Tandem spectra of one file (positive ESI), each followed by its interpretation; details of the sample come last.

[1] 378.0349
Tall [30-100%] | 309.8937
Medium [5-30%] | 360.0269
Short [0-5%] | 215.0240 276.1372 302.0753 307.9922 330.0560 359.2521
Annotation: Reads as inorganic or metal-containing ion. A better scan would help confirm this. Confidence 0.78. tR 1127 s. CE 35.

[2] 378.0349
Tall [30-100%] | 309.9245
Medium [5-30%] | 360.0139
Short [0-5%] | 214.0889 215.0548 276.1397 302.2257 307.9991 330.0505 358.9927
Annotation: Reads as inorganic or metal-containing ion. A better scan would help confirm this. Confidence 0.78. tR 1128 s. CE 35.

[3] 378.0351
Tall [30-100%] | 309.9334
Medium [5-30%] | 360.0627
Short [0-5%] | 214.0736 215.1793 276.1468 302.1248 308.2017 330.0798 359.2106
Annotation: Reads as inorganic or metal-containing ion. A better scan would help confirm this. Confidence 0.78. tR 1130 s. CE 35.

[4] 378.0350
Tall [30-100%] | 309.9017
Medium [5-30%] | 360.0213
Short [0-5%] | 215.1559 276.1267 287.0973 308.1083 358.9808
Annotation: Reads as inorganic or metal-containing ion. A better scan would help confirm this. Confidence 0.78. tR 1132 s. CE 35.

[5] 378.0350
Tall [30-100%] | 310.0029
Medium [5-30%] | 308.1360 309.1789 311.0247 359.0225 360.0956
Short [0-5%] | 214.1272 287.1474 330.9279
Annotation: Reads as inorganic or metal-containing ion. A better scan would help confirm this. Confidence 0.78. tR 1135 s. CE 35.

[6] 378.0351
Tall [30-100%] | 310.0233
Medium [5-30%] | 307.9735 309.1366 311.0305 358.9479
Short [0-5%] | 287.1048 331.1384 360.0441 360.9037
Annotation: Reads as inorganic or metal-containing ion. A better scan would help confirm this. Confidence 0.78. tR 1136 s. CE 35.

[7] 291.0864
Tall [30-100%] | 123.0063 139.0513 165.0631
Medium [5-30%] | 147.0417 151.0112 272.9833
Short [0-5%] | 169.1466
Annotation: Ion formula probably C15H15O6+. A better scan would help confirm this. Some main peaks are unassigned, so the spectrum may be mixed. tR 1137 s. CE 35.

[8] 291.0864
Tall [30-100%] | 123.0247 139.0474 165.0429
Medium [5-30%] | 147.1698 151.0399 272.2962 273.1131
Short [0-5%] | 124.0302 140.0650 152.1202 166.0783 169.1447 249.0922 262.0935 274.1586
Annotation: Ion formula probably C15H15O6+. A better scan would help confirm this. Some main peaks are unassigned, so the spectrum may be mixed. tR 1138 s. CE 35.

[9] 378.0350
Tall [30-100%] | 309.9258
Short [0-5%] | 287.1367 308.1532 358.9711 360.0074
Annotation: Reads as inorganic or metal-containing ion. Confidence 0.65. tR 1138 s. CE 35.

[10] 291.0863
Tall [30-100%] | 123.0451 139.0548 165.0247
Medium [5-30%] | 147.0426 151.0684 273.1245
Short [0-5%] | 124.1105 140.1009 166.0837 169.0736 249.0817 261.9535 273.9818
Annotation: Ion formula probably C15H15O6+. Confidence 0.71. tR 1139 s. CE 35.
Candidates for C15H14O6 [M+H]+, with the chance of each: epicatechin, Oc1cc(O)c2c(c1)OC(c1ccc(O)c(O)c1)C(O)C2 (10%); something else (90%)
Annotated peaks: 147.0426: C9H7O2+ (loss of C6H8O4); 139.0548: C11H7+ (loss of C4H8O6); 123.0451: C7H7O2+ (loss of C8H8O4)

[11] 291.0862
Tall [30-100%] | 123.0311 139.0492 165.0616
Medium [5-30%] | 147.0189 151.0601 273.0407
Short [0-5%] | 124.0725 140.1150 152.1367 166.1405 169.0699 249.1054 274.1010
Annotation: Ion formula probably C15H15O6+. A better scan would help confirm this. Some main peaks are unassigned, so the spectrum may be mixed. tR 1141 s. CE 35.

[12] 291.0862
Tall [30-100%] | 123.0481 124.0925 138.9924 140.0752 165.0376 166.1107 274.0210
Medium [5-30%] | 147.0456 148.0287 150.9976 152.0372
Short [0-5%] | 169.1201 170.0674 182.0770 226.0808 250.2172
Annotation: Ion formula probably C15H15O6+. A better scan would help confirm this. Some main peaks are unassigned, so the spectrum may be mixed. tR 1141 s. CE 35.

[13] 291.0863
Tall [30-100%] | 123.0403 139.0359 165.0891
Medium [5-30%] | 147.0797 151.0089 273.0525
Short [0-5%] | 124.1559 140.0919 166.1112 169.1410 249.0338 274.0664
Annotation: Ion formula probably C15H15O6+. A better scan would help confirm this. Some main peaks are unassigned, so the spectrum may be mixed. tR 1142 s. CE 35.

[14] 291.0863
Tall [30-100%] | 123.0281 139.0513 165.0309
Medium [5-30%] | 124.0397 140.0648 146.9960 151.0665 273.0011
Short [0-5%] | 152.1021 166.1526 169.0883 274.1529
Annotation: Ion formula probably C15H15O6+. A better scan would help confirm this. Some main peaks are unassigned, so the spectrum may be mixed. tR 1143 s. CE 35.

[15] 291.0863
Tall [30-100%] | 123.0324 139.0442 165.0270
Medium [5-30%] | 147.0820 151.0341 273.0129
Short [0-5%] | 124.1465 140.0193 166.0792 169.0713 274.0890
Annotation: Ion formula probably C15H15O6+. A better scan would help confirm this. Some main peaks are unassigned, so the spectrum may be mixed. tR 1144 s. CE 35.

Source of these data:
Listed for the study as a whole: Jatropha curcas, blank sample
Instrument: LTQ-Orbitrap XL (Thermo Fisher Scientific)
This injection: dev stage: stage 1 (female flower-buds); tissue: fruit; isolate: KDRI2022_SE15_JC0001
Project: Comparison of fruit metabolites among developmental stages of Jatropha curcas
